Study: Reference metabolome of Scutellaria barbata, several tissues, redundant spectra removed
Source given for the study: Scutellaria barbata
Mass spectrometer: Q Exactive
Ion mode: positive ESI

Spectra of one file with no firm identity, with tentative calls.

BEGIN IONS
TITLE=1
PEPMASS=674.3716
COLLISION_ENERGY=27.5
674.3708 100 C29H52N7O11+ precursor
345.2128 42 C15H29N4O5+
248.1602 15 C10H22N3O4+
187.1439 34 C9H19N2O2+
171.1127 14 C8H15N2O2+
147.1127 20 C6H15N2O2+
130.0863 20 C6H12NO2+
129.1022 22 C6H13N2O+
101.0713 12 C4H9N2O+
86.0969 20 C5H12N+
84.0813 39 C5H10N+
74.0607 29 C3H8NO+
70.0658 92 C4H8N+
56.0503 8 C3H6N+
END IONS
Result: Best ion formula, uncertain: C29H52N7O11+.
Ranked candidates for C29H51N7O11 [M+H]+: 0.08 CCC(C)C(N)C(=O)NC(CO)C(=O)NC(CCC(=O)O)C(=O)N1CCCC1C(=O)NC(C(=O)NC(CCCCN)C(=O)O)C(C)O (in silico); 0.05 CC(C)CC(NC(=O)C(NC(=O)C(CCC(=O)O)NC(=O)C(CO)NC(=O)C1CCCN1C(=O)C(N)CCCCN)C(C)O)C(=O)O; 0.87 none of these

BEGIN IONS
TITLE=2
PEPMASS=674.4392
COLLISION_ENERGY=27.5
674.4388 3 C35H65NO9P+ precursor
184.0733 100 C5H15NO4P+
124.9999 20 C2H6O4P+
105.0702 24 C8H9+
98.9845 3
89.0603 4
86.0970 30 C5H12N+
71.0737 3
60.0816 6 C3H10N+
END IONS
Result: Best ion formula, uncertain: C35H65NO9P+. Likely class: Glycerophospholipids.

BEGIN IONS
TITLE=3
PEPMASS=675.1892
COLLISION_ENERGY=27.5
675.1890 100 C30H36NaO16+ precursor
632.2010 5
631.1993 70 C29H36NaO14+
589.1889 6 C27H34NaO13+
553.1162 2
509.1282 3
349.1251 2
151.0390 3 C8H7O3+
147.0444 4 C9H7O2+
105.0703 3
97.0289 4 C5H5O2+
END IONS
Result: Likely formula C30H36O16 ([M+Na]+, ion C30H36NaO16+).
